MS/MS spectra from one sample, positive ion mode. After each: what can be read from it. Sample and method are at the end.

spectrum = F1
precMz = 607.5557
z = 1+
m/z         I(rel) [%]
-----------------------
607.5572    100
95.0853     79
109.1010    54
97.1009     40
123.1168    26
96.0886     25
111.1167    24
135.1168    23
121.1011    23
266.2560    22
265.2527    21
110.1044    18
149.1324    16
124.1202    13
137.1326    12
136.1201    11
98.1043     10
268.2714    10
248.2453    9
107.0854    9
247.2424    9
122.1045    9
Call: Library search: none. No confident formula. Small ions: 149.1324 C11H17+, 137.1326 C10H17+, 135.1168 C10H15+, 123.1168 C9H15+, 121.1011 C9H13+, 111.1167 C8H15+, 109.1010 C8H13+, 107.0854 C8H11+, 97.1009 C7H13+, 95.0853 C7H11+. Elutes at 3204 s.

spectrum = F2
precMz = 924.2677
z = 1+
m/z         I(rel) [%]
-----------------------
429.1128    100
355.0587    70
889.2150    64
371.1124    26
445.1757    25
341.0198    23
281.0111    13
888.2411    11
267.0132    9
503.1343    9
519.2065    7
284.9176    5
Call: Reads as siloxane background ion. A better scan would help confirm this. Estimated probability 0.93. Elutes at 3250 s.

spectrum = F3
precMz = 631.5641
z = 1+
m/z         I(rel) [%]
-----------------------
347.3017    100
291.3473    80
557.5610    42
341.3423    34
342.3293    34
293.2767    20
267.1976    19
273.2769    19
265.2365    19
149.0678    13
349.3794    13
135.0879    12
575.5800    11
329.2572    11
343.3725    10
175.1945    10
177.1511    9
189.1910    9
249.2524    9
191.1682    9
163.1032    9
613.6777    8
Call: Tentative composition C41H75O4+. A better scan would help confirm this. Much of the strong signal is not assigned to this ion. Elutes at 3174 s.

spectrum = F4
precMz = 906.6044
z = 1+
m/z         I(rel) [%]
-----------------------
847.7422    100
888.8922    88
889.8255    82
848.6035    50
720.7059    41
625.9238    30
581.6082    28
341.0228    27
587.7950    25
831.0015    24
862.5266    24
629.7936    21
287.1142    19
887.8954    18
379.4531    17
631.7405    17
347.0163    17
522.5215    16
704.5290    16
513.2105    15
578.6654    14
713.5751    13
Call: Tentative composition C47H89NO13P+. Another ion of the same compound would help confirm this. Much of the strong signal is not assigned to this ion. Elutes at 3051 s.

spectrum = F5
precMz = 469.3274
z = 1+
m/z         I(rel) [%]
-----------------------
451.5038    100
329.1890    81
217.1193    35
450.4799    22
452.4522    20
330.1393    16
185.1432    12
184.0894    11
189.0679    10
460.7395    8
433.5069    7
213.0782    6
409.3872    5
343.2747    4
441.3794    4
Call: Tentative composition C28H46NaO4+. Another ion of the same compound would help confirm this. Elutes at 3107 s.

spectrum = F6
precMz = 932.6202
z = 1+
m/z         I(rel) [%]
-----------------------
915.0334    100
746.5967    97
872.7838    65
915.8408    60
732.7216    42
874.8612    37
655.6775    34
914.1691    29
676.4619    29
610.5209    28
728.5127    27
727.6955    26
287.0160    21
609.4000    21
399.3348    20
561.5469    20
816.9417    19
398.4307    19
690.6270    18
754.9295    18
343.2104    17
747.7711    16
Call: Tentative composition C49H91NO13P+. A better scan would help confirm this. Much of the strong signal is not assigned to this ion. Elutes at 3132 s.

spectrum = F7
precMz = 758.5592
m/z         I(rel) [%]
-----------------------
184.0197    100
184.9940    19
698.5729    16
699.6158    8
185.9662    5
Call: Tentative composition C42H79NO8P+. What was isolated is the M+2 isotope of that ion. Elutes at 3102 s.

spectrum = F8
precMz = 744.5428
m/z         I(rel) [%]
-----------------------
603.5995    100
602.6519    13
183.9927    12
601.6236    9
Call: Tentative composition C41H77NO8P+. What was isolated is the M+2 isotope of that ion. Elutes at 3267 s.

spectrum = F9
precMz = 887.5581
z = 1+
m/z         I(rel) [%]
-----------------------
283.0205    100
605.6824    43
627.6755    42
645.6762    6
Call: Likely formula C45H85O13P ([M+Na]+, ion C45H85NaO13P+). Estimated probability 0.72. Elutes at 3143 s.

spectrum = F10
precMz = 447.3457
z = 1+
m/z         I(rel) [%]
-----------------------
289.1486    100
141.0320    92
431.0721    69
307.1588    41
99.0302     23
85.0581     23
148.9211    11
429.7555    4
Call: Tentative composition C28H47O4+. A better scan would help confirm this. Much of the strong signal is not assigned to this ion. Elutes at 3042 s.

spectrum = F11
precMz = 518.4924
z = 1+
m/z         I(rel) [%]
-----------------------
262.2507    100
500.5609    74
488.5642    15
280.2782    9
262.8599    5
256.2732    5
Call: The ion is C34H64NO2+. A better scan would help confirm this. Elutes at 3185 s.

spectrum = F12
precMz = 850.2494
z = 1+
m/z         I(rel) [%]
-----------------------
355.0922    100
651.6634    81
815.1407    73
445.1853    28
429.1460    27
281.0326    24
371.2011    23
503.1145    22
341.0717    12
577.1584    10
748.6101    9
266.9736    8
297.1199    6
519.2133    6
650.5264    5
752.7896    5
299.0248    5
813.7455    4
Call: Reads as siloxane background ion. A better scan would help confirm this. Estimated probability 0.93. Elutes at 3057 s.

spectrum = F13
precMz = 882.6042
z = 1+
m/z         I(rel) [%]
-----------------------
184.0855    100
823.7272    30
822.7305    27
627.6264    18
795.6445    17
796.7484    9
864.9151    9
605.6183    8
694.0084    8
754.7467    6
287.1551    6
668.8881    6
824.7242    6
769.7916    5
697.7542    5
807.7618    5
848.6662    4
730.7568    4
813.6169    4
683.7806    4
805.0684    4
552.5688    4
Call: A weak lead: PI 36:1, C45H85O13P, [M+NH4]+. Another ion of the same compound would help confirm this. Estimated probability 0.63. Elutes at 3125 s.
Annotated peaks: m/z 627.6264 C40H83O4+; m/z 552.5688 C36H74NO2+

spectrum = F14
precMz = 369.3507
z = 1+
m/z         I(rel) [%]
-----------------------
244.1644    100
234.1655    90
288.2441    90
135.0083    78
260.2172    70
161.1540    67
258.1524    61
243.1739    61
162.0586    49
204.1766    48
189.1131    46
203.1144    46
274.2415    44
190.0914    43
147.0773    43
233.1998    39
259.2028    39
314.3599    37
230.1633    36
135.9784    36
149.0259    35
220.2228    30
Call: The ion is C27H45+. A better scan would help confirm this. Much of the strong signal is not assigned to this ion. Elutes at 3092 s.

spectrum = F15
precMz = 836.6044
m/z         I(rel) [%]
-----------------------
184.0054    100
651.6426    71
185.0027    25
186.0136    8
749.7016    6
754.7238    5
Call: Tentative composition C48H85NO8P+. What was isolated is the M+2 isotope of that ion. Elutes at 3225 s.

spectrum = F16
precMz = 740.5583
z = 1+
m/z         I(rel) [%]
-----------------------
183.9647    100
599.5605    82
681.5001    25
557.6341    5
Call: A weak lead: PC 34:2, C42H80NO8P, [M+H-H2O]+. Elutes at 3089 s.

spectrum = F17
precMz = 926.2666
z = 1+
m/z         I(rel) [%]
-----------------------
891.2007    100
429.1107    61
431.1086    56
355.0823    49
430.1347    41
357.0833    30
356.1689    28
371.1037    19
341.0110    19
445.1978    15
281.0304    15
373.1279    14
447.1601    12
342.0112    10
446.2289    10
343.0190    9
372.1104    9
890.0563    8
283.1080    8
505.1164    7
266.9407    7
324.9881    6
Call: Reads as siloxane background ion. A better scan would help confirm this. Estimated probability 0.93. Elutes at 3253 s.

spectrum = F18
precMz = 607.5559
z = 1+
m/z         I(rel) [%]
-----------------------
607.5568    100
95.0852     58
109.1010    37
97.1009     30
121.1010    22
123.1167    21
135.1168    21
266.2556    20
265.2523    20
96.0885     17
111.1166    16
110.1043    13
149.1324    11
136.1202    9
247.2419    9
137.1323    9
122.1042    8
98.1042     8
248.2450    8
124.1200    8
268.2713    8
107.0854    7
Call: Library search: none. Ranked ion formulas (unconfirmed): C41H71N2O+ (63% of fragment height). Small ions: 149.1324 C11H17+, 137.1323 C10H17+, 135.1168 C10H15+, 123.1167 C9H15+, 121.1010 C9H13+, 111.1166 C8H15+, 109.1010 C8H13+, 107.0854 C8H11+, 97.1009 C7H13+, 95.0852 C7H11+. Elutes at 3137 s.

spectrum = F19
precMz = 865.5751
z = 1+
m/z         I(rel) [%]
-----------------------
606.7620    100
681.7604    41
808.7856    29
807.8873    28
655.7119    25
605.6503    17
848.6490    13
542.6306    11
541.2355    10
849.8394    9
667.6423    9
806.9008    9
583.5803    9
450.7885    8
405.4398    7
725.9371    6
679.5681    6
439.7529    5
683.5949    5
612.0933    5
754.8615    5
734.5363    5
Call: Tentative composition C45H86O13P+. Another ion of the same compound would help confirm this. Much of the strong signal is not assigned to this ion. Elutes at 3140 s.

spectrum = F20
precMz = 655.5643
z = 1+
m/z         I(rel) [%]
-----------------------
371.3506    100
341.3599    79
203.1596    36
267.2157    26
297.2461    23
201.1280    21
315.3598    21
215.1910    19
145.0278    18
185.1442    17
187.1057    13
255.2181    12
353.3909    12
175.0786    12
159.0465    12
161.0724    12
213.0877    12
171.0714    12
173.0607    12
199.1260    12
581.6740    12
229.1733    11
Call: The ion is C43H75O4+. A better scan would help confirm this. Much of the strong signal is not assigned to this ion. Elutes at 3128 s.

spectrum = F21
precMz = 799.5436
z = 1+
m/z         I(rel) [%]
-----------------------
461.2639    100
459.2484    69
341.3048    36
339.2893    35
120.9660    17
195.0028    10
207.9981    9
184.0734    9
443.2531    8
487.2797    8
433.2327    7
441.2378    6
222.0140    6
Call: Tentative composition C42H81NaO10P+. Elutes at 3094 s.
Annotated peaks: m/z 443.2531 C21H41NaO6P+; m/z 441.2378 C21H39NaO6P+; m/z 341.3048 C21H41O3+; m/z 339.2893 C21H39O3+; m/z 195.0028 C3H9NaO6P+

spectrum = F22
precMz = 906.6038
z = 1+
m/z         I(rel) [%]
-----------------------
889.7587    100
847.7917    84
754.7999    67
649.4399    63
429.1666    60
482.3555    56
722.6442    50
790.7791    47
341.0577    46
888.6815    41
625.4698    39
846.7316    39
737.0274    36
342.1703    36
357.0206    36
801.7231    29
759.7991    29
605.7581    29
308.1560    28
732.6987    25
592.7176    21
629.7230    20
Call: Tentative composition C47H89NO13P+. Another ion of the same compound would help confirm this. Much of the strong signal is not assigned to this ion. Elutes at 3123 s.

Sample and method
Species: Homo sapiens
Instrument: LTQ Orbitrap Velos
Method: lipidomics, positive mode
Treatment: icMERS-CoV infection
Time: 3 hours
Material: Calu-3 2B4 cells
Title: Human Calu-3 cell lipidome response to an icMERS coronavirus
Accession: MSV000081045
